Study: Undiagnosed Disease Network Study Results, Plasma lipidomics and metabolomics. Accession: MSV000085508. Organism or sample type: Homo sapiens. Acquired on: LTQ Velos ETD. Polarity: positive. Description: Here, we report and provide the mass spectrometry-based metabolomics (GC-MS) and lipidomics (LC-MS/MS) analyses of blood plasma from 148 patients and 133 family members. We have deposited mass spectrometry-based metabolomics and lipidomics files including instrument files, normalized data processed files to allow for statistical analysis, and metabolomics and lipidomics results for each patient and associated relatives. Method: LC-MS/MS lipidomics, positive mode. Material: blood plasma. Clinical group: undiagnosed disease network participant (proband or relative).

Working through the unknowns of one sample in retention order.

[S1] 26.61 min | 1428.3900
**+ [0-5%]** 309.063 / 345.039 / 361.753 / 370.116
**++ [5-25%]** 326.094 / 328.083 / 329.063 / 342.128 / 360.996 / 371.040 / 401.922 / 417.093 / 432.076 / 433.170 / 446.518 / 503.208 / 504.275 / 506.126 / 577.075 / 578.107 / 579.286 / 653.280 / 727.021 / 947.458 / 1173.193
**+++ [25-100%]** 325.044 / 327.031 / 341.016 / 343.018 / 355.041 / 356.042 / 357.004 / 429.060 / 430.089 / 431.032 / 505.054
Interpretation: Reads as siloxane background ion. A better scan would help confirm this. Confidence 0.93.

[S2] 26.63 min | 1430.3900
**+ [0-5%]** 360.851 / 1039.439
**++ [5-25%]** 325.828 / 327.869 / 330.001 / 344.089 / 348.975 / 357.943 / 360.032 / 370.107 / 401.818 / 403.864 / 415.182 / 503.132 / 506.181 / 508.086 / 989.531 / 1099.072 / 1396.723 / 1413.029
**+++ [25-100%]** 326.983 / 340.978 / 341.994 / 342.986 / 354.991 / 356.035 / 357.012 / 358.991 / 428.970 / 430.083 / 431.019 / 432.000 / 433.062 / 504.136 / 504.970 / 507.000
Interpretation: Reads as siloxane background ion. A better scan would help confirm this. Confidence 0.90.

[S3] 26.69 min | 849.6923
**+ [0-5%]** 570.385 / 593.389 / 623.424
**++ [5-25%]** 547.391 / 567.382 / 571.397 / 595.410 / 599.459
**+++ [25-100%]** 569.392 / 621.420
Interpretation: The ion is C53H94NaO6+. A better scan would help confirm this. Much of the strong signal is not assigned to this ion.

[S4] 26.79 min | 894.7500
**+ [0-5%]** 293.250 / 597.475
**++ [5-25%]** 311.209 / 547.425 / 573.419 / 575.435 / 595.433 / 599.424 / 621.467 / 623.435 / 649.548
**+++ [25-100%]** 549.419 [C36H55NO3+•] / 877.649
Interpretation: Tentative composition C57H100NO6+. A better scan would help confirm this. Confidence 0.84.

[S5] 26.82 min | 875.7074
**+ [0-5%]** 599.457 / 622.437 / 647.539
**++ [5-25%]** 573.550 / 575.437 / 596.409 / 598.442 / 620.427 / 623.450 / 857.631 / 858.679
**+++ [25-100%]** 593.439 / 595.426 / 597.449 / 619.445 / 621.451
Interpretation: The ion is C55H96NaO6+. A better scan would help confirm this.

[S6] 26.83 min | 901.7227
**+ [0-5%]** 597.485 / 624.449
**++ [5-25%]** 599.466 / 601.494 [C40H66NaO2+] / 620.625 / 622.445 / 883.720
**+++ [25-100%]** 619.461 / 621.448 [C38H62NaO5+] / 623.466
Interpretation: Likely formula C57H98O6 ([M+Na]+, ion C57H98NaO6+). A better scan would help confirm this. Confidence 0.92.

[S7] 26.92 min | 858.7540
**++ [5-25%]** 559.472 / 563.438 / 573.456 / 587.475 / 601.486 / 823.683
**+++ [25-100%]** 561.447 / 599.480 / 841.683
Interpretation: The ion is C54H100NO6+. A better scan would help confirm this. Much of the strong signal is not assigned to this ion.

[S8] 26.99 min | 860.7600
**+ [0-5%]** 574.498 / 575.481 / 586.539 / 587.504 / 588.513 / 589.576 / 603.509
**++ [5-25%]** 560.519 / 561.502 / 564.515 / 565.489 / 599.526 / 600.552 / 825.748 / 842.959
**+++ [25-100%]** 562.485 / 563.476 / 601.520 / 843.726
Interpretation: Tentative composition C54H100NO6+. What was isolated is the M+2 isotope of that ion.

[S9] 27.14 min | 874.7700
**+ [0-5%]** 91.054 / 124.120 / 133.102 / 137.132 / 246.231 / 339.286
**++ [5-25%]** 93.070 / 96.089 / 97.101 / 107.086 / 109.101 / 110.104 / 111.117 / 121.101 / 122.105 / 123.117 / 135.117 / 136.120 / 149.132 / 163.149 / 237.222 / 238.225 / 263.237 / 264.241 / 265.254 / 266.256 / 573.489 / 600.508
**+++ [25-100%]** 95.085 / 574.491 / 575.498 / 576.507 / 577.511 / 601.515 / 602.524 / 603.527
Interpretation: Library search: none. No confident formula. Low-mass fragments fit 163.149 C12H19+, 149.132 C11H17+, 135.117 C10H15+, 123.117 C9H15+, 121.101 C9H13+, 111.117 C8H15+, 109.101 C8H13+, 107.086 C8H11+, 97.101 C7H13+, 95.085 C7H11+, 93.070 C7H9+.

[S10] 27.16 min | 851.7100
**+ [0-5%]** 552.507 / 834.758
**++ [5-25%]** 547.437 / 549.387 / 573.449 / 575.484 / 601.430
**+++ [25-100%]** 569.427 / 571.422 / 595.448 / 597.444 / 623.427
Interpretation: The ion is C53H96NaO6+. A better scan would help confirm this. Much of the strong signal is not assigned to this ion.

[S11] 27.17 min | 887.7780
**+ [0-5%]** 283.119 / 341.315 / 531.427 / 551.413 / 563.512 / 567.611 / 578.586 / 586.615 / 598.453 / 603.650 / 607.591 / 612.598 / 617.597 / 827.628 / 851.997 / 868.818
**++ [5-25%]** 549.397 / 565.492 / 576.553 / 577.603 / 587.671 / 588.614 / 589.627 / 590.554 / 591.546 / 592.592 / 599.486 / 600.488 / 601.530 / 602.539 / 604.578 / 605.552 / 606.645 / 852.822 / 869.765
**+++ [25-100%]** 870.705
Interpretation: Tentative composition C55H103N2O6+. This ion alone may not settle the call.

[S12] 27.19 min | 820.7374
**++ [5-25%]** 519.453 / 549.488 [C35H65O4+] / 577.596 / 603.519 / 803.662
**+++ [25-100%]** 521.456 [C33H61O4+] / 523.478 / 547.462 [C34H61NO4+•] / 575.505 [C37H67O4+]
Interpretation: Tentative composition C51H98NO6+. A better scan would help confirm this. Confidence 0.80.

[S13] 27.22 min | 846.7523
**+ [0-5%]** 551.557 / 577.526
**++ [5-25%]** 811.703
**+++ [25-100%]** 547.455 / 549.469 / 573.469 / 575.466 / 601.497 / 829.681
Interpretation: Tentative composition C53H100NO6+. Much of the strong signal is not assigned to this ion.

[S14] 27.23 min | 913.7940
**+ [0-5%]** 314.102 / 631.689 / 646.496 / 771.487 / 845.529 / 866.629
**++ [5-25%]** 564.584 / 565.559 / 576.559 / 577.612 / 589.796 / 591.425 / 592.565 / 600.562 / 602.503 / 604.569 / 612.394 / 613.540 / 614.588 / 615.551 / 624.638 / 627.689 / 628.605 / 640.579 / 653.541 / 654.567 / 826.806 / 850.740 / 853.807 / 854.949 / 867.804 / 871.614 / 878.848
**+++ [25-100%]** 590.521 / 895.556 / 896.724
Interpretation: Tentative composition C57H105N2O6+. This ion alone may not settle the call.

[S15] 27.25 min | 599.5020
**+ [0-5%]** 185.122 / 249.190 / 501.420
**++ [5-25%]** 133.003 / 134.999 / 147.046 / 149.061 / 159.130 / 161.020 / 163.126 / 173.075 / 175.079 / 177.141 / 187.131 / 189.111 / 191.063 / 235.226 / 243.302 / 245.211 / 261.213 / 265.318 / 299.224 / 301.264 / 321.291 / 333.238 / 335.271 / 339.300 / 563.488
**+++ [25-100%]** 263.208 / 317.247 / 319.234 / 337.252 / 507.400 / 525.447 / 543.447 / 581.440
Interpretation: Tentative composition C39H67O4+. Much of the strong signal is not assigned to this ion.

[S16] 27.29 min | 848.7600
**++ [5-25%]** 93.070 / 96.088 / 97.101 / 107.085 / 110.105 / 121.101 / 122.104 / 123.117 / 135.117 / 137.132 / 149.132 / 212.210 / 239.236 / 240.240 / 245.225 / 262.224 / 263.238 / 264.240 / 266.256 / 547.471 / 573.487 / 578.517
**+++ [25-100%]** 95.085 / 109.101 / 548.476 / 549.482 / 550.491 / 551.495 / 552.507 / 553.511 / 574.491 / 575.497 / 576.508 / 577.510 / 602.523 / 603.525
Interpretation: The ion is C53H100NO6+. What was isolated is the M+2 isotope of that ion.
